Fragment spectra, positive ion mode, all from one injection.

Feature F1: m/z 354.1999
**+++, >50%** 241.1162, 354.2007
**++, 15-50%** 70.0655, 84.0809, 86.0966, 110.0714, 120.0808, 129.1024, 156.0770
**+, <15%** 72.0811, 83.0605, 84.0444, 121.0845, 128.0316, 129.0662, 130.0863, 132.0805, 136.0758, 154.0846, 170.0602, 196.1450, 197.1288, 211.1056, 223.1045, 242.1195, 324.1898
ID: Ion C15H29N3NaO5+, likely [M+Na]+ of C15H29N3O5; structure open. tR 158 s.
Assigned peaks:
- 70.0655 = C4H8N+
- 72.0811 = C4H10N+
- 83.0605 = C4H7N2+
- 84.0444 = C4H6NO+
- 84.0809 = C5H10N+
- 86.0966 = C5H12N+
- 110.0714 = C5H8N3+
- 120.0808 = C8H10N+
- 128.0316 = C3H7NNaO3+
- 129.0662 = C5H9N2O2+
- 129.1024 = C6H13N2O+
- 130.0863 = C6H12NO2+
- 132.0805 = C9H10N+
- 136.0758 = C8H10NO+
- 154.0846 = C6H13NNaO2+
- 156.0770 = C6H10N3O2+
- 170.0602 = C11H8NO+
- 196.1450 = C10H18N3O+
- 197.1288 = C10H17N2O2+
- 211.1056 = C8H16N2NaO3+
- 223.1045 = C9H16N2NaO3+
- 241.1162 = C9H18N2NaO4+
- 324.1898 = C14H27N3NaO4+ (loss of CH2O)
- 354.2007 = C15H29N3NaO5+ precursor

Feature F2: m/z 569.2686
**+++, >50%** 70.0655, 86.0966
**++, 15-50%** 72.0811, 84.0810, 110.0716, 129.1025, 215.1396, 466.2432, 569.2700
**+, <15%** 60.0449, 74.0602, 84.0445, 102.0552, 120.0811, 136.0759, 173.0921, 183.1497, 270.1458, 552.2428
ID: Ion C26H38N6NaO7+, likely [M+Na]+ of C26H38N6O7; structure open. Another ion of the same compound would help confirm this. tR 159 s.
Assigned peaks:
- 60.0449 = C2H6NO+
- 70.0655 = C4H8N+
- 72.0811 = C4H10N+
- 74.0602 = C3H8NO+
- 84.0445 = C4H6NO+
- 84.0810 = C5H10N+
- 86.0966 = C5H12N+
- 102.0552 = C4H8NO2+
- 110.0716 = C5H8N3+
- 120.0811 = C8H10N+
- 129.1025 = C6H13N2O+
- 136.0759 = C8H10NO+
- 173.0921 = C7H13N2O3+
- 183.1497 = C10H19N2O+
- 215.1396 = C10H19N2O3+
- 552.2428 = C26H35N5NaO7+ (loss of NH3)
- 569.2700 = C26H38N6NaO7+ precursor

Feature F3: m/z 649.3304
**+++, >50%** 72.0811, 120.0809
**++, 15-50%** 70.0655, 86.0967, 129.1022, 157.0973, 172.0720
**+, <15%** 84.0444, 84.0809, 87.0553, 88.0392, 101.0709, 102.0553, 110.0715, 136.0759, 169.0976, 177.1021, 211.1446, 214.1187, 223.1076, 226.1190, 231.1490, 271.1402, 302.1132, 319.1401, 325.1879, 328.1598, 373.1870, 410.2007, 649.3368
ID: Ion C29H45N8O9+, likely [M+H]+ of C29H44N8O9; structure open. tR 159 s.
Assigned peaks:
- 70.0655 = C4H8N+
- 72.0811 = C4H10N+
- 84.0444 = C4H6NO+
- 84.0809 = C5H10N+
- 86.0967 = C5H12N+
- 87.0553 = C3H7N2O+
- 88.0392 = C3H6NO2+
- 101.0709 = C4H9N2O+
- 102.0553 = C4H8NO2+
- 110.0715 = C5H8N3+
- 120.0809 = C8H10N+
- 129.1022 = C6H13N2O+
- 136.0759 = C8H10NO+
- 157.0973 = C7H13N2O2+
- 169.0976 = C8H13N2O2+
- 172.0720 = C6H10N3O3+
- 177.1021 = C10H13N2O+
- 211.1446 = C11H19N2O2+
- 214.1187 = C9H16N3O3+
- 223.1076 = C11H15N2O3+
- 226.1190 = C10H16N3O3+
- 231.1490 = C14H19N2O+
- 302.1132 = C15H16N3O4+
- 328.1598 = C12H26NO9+
- 410.2007 = C13H28N7O8+
- 649.3368 = C29H45N8O9+ precursor

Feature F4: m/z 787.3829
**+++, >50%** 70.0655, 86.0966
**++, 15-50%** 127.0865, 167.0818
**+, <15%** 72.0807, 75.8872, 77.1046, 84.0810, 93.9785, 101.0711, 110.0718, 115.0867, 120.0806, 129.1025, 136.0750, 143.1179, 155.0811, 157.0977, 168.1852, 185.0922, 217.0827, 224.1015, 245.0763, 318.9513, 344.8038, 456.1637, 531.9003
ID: Ion C33H55N8O14+, likely [M+H]+ of C33H54N8O14; structure open. tR 160 s.
Assigned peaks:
- 70.0655 = C4H8N+
- 72.0807 = C4H10N+
- 84.0810 = C5H10N+
- 86.0966 = C5H12N+
- 101.0711 = C4H9N2O+
- 110.0718 = C5H8N3+
- 115.0867 = C5H11N2O+
- 120.0806 = C8H10N+
- 127.0865 = C6H11N2O+
- 129.1025 = C6H13N2O+
- 136.0750 = C8H10NO+
- 143.1179 = C7H15N2O+
- 155.0811 = C7H11N2O2+
- 157.0977 = C7H13N2O2+
- 167.0818 = C8H11N2O2+
- 185.0922 = C8H13N2O3+
- 245.0763 = C9H13N2O6+

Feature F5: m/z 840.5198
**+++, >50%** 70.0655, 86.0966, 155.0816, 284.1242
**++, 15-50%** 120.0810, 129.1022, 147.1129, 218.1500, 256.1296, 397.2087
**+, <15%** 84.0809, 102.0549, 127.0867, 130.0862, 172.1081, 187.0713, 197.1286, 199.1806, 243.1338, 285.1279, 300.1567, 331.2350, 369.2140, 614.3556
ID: Ion C39H70N9O11+, likely [M+H]+ of C39H69N9O11; structure open. tR 160 s.
Assigned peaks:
- 70.0655 = C4H8N+
- 84.0809 = C5H10N+
- 86.0966 = C5H12N+
- 102.0549 = C4H8NO2+
- 120.0810 = C8H10N+
- 127.0867 = C6H11N2O+
- 129.1022 = C6H13N2O+
- 130.0862 = C6H12NO2+
- 147.1129 = C6H15N2O2+
- 155.0816 = C7H11N2O2+
- 172.1081 = C7H14N3O2+
- 187.0713 = C7H11N2O4+
- 197.1286 = C10H17N2O2+
- 199.1806 = C11H23N2O+
- 218.1500 = C9H20N3O3+
- 243.1338 = C11H19N2O4+
- 284.1242 = C12H18N3O5+
- 614.3556 = C31H52NO11+

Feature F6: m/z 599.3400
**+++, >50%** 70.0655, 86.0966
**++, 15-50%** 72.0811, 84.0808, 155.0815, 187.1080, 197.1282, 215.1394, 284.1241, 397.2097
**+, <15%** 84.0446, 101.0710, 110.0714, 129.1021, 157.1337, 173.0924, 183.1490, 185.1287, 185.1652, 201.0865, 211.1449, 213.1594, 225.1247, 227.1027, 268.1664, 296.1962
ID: Ion formula probably C27H47N6O9+. tR 160 s.
Assigned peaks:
- 70.0655 = C4H8N+
- 72.0811 = C4H10N+
- 84.0446 = C4H6NO+
- 84.0808 = C5H10N+
- 86.0966 = C5H12N+
- 101.0710 = C4H9N2O+
- 110.0714 = C5H8N3+
- 129.1021 = C6H13N2O+
- 155.0815 = C7H11N2O2+
- 157.1337 = C8H17N2O+
- 173.0924 = C7H13N2O3+
- 183.1490 = C10H19N2O+
- 185.1287 = C9H17N2O2+
- 185.1652 = C10H21N2O+
- 187.1080 = C8H15N2O3+
- 197.1282 = C10H17N2O2+
- 201.0865 = C8H13N2O4+
- 211.1449 = C11H19N2O2+
- 213.1594 = C11H21N2O2+
- 215.1394 = C10H19N2O3+
- 225.1247 = C11H17N2O3+
- 227.1027 = C10H15N2O4+
- 268.1664 = C13H22N3O3+
- 284.1241 = C12H18N3O5+
- 296.1962 = C15H26N3O3+
- 397.2097 = C18H29N4O6+

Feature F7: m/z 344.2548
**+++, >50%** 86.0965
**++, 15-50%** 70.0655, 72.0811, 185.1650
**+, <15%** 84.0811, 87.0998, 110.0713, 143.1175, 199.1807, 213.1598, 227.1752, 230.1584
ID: [M+H]+ of C17H33N3O4; a weak lead is Val-Leu-Ile, CCC(C)C(NC(=O)C(CC(C)C)NC(=O)C(N)C(C)C)C(=O)O or something close to it. Class: Polypeptides. tR 160 s.
Structure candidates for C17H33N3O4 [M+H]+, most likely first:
- Val-Ile-Ile, CCC(C)C(NC(=O)C(NC(=O)C(N)C(C)C)C(C)CC)C(=O)O: 0.06
- Val-Ile-Leu, CCC(C)C(NC(=O)C(N)C(C)C)C(=O)NC(CC(C)C)C(=O)O: 0.04
- Val-Leu-Ile, CCC(C)C(NC(=O)C(CC(C)C)NC(=O)C(N)C(C)C)C(=O)O: 0.03
- none of these: 0.87
Assigned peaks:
- 70.0655 = C4H8N+
- 72.0811 = C4H10N+
- 84.0811 = C5H10N+
- 86.0965 = C5H12N+
- 110.0713 = C5H8N3+
- 143.1175 = C7H15N2O+
- 185.1650 = C10H21N2O+
- 199.1807 = C11H23N2O+
- 213.1598 = C11H21N2O2+
- 227.1752 = C12H23N2O2+

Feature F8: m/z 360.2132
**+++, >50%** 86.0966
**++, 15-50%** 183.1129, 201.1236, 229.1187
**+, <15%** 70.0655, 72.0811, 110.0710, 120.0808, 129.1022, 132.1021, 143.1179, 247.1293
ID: [M+H]+ of C16H29N3O6; a weak lead is Leu-Asp-Ile, CCC(C)C(NC(=O)C(CC(=O)O)NC(=O)C(N)CC(C)C)C(=O)O or something close to it. tR 161 s.
Structure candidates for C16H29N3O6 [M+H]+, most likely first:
- Ile-Asp-Ile, CCC(C)C(N)C(=O)NC(CC(=O)O)C(=O)NC(C(=O)O)C(C)CC: 0.13
- Leu-Asp-Ile, CCC(C)C(NC(=O)C(CC(=O)O)NC(=O)C(N)CC(C)C)C(=O)O: 0.08
- Ile-Asp-Leu, CCC(C)C(N)C(=O)NC(CC(=O)O)C(=O)NC(CC(C)C)C(=O)O: 0.06
- Leu-Asp-Leu, CC(C)CC(N)C(=O)NC(CC(=O)O)C(=O)NC(CC(C)C)C(=O)O: 0.06
- none of these: 0.67
Assigned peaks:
- 70.0655 = C4H8N+
- 72.0811 = C4H10N+
- 86.0966 = C5H12N+
- 110.0710 = C5H8N3+
- 120.0808 = C8H10N+
- 129.1022 = C6H13N2O+
- 132.1021 = C6H14NO2+
- 143.1179 = C7H15N2O+
- 183.1129 = C9H15N2O2+
- 201.1236 = C9H17N2O3+
- 229.1187 = C10H17N2O4+
- 247.1293 = C10H19N2O5+

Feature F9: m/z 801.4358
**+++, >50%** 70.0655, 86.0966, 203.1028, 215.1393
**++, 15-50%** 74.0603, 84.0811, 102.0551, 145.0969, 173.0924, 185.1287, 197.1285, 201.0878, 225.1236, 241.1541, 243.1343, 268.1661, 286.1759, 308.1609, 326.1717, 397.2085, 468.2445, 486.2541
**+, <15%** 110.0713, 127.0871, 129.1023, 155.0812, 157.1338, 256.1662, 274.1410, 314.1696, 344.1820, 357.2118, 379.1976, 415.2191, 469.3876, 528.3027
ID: Fragments with one fitting formula: 173.0924 C7H13N2O3+, 157.1338 C8H17N2O+, 145.0969 C6H13N2O2+, 129.1023 C6H13N2O+, 127.0871 C6H11N2O+, 110.0713 C5H8N3+, 102.0551 C4H8NO2+, 86.0966 C5H12N+, 84.0811 C5H10N+, 74.0603 C3H8NO+, 70.0655 C4H8N+. No formula scored well. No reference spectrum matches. tR 162 s.

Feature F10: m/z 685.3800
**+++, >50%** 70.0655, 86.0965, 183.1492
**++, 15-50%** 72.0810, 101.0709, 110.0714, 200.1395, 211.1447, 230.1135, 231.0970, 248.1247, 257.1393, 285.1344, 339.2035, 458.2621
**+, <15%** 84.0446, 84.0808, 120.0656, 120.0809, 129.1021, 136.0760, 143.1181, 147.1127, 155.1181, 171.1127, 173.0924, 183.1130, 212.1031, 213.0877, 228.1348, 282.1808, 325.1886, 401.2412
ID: Fragments with one fitting formula: 147.1127 C6H15N2O2+, 143.1181 C7H15N2O+, 136.0760 C8H10NO+, 120.0809 C8H10N+, 120.0656 C4H10NO3+, 110.0714 C5H8N3+, 101.0709 C4H9N2O+, 86.0965 C5H12N+, 84.0808 C5H10N+, 84.0446 C4H6NO+, 72.0810 C4H10N+, 70.0655 C4H8N+. No formula scored well. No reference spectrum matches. tR 162 s.

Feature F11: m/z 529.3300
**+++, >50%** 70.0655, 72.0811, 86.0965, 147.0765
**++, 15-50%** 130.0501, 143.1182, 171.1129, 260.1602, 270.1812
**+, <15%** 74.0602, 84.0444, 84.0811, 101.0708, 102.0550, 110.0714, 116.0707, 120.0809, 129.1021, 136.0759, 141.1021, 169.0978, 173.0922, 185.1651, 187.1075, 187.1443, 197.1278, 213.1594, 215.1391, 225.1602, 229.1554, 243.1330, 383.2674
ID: Fragments with one fitting formula: 173.0922 C7H13N2O3+, 147.0765 C5H11N2O3+, 143.1182 C7H15N2O+, 136.0759 C8H10NO+, 130.0501 C5H8NO3+, 120.0809 C8H10N+, 116.0707 C5H10NO2+, 110.0714 C5H8N3+, 102.0550 C4H8NO2+, 101.0708 C4H9N2O+, 86.0965 C5H12N+, 84.0811 C5H10N+, 84.0444 C4H6NO+, 74.0602 C3H8NO+, 72.0811 C4H10N+, 70.0655 C4H8N+. No formula scored well. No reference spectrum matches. tR 163 s.

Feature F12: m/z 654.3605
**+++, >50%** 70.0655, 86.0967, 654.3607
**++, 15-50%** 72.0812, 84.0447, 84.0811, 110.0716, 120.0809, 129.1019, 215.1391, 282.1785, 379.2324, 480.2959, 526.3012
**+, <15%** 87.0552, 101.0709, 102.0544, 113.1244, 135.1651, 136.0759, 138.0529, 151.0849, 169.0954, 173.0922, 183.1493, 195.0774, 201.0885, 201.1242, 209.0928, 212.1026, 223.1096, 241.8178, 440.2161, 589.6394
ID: Ion C31H49N7NaO7+, likely [M+Na]+ of C31H49N7O7; structure open. Class: Polypeptides. Another ion of the same compound would help confirm this. tR 163 s.
Assigned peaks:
- 70.0655 = C4H8N+
- 72.0812 = C4H10N+
- 84.0447 = C4H6NO+
- 84.0811 = C5H10N+
- 86.0967 = C5H12N+
- 87.0552 = C3H7N2O+
- 101.0709 = C4H9N2O+
- 102.0544 = C4H8NO2+
- 110.0716 = C5H8N3+
- 120.0809 = C8H10N+
- 129.1019 = C6H13N2O+
- 136.0759 = C8H10NO+
- 151.0849 = C6H12N2NaO+
- 169.0954 = C6H14N2NaO2+
- 173.0922 = C7H13N2O3+
- 183.1493 = C10H19N2O+
- 209.0928 = C10H13N2O3+
- 212.1026 = C9H14N3O3+
- 215.1391 = C10H19N2O3+
- 223.1096 = C14H16NaO+
- 654.3607 = C31H49N7NaO7+ precursor

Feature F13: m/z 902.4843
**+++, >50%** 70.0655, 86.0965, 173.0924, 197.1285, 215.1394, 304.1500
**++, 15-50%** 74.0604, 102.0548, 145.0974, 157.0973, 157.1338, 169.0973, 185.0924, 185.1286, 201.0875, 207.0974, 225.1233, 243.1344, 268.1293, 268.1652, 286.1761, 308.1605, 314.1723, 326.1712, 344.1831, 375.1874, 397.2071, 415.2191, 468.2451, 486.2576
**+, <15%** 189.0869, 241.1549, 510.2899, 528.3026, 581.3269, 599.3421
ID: Ion formula probably C39H68N9O15+. tR 163 s.
Assigned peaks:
- 70.0655 = C4H8N+
- 74.0604 = C3H8NO+
- 86.0965 = C5H12N+
- 102.0548 = C4H8NO2+
- 145.0974 = C6H13N2O2+
- 157.0973 = C7H13N2O2+
- 157.1338 = C8H17N2O+
- 169.0973 = C8H13N2O2+
- 173.0924 = C7H13N2O3+
- 185.0924 = C8H13N2O3+
- 185.1286 = C9H17N2O2+
- 189.0869 = C7H13N2O4+
- 197.1285 = C10H17N2O2+
- 201.0875 = C8H13N2O4+
- 207.0974 = C7H15N2O5+
- 215.1394 = C10H19N2O3+
- 225.1233 = C11H17N2O3+
- 241.1549 = C12H21N2O3+
- 268.1293 = C12H18N3O4+
- 268.1652 = C13H22N3O3+
- 286.1761 = C13H24N3O4+
- 304.1500 = C12H22N3O6+
- 308.1605 = C15H22N3O4+

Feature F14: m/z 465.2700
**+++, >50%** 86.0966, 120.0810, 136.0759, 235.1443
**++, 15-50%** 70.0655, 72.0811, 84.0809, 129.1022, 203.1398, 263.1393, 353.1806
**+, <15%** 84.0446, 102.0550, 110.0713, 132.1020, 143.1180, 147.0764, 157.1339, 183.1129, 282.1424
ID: Ion formula probably C23H37N4O6+. tR 164 s.
Assigned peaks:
- 70.0655 = C4H8N+
- 72.0811 = C4H10N+
- 84.0446 = C4H6NO+
- 84.0809 = C5H10N+
- 86.0966 = C5H12N+
- 102.0550 = C4H8NO2+
- 110.0713 = C5H8N3+
- 120.0810 = C8H10N+
- 129.1022 = C6H13N2O+
- 132.1020 = C6H14NO2+
- 136.0759 = C8H10NO+
- 143.1180 = C7H15N2O+
- 147.0764 = C5H11N2O3+
- 157.1339 = C8H17N2O+
- 183.1129 = C9H15N2O2+
- 203.1398 = C9H19N2O3+
- 235.1443 = C13H19N2O2+
- 263.1393 = C14H19N2O3+
- 353.1806 = C16H25N4O5+

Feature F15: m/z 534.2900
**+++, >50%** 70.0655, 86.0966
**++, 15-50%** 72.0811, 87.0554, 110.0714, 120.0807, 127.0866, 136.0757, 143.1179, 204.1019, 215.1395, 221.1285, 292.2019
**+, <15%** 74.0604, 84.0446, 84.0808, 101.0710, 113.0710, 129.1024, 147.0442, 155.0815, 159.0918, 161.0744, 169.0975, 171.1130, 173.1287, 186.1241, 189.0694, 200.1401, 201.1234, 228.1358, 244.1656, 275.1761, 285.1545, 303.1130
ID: Ion formula probably C24H41N5NaO7+. Another ion of the same compound would help confirm this. tR 164 s.
Assigned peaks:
- 70.0655 = C4H8N+
- 72.0811 = C4H10N+
- 74.0604 = C3H8NO+
- 84.0446 = C4H6NO+
- 84.0808 = C5H10N+
- 86.0966 = C5H12N+
- 87.0554 = C3H7N2O+
- 101.0710 = C4H9N2O+
- 110.0714 = C5H8N3+
- 113.0710 = C5H9N2O+
- 120.0807 = C8H10N+
- 127.0866 = C6H11N2O+
- 129.1024 = C6H13N2O+
- 136.0757 = C8H10NO+
- 143.1179 = C7H15N2O+
- 147.0442 = C9H7O2+
- 155.0815 = C7H11N2O2+
- 159.0918 = C10H11N2+
- 169.0975 = C8H13N2O2+
- 171.1130 = C8H15N2O2+
- 173.1287 = C8H17N2O2+
- 186.1241 = C8H16N3O2+
- 189.0694 = C15H9+
- 200.1401 = C9H18N3O2+
- 201.1234 = C9H17N2O3+
- 204.1019 = C12H14NO2+
- 215.1395 = C10H19N2O3+
- 221.1285 = C12H17N2O2+
- 228.1358 = C13H19NNaO+
- 244.1656 = C11H22N3O3+
- 285.1545 = C10H22N4NaO4+
- 292.2019 = C16H26N3O2+

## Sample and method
Organism or sample type: Mus musculus
MS platform: Q Exactive
Extract: methanol-water (1:1)
Method: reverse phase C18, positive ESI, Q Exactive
Study: ABX 3D Mouse Plates 1-16
Repository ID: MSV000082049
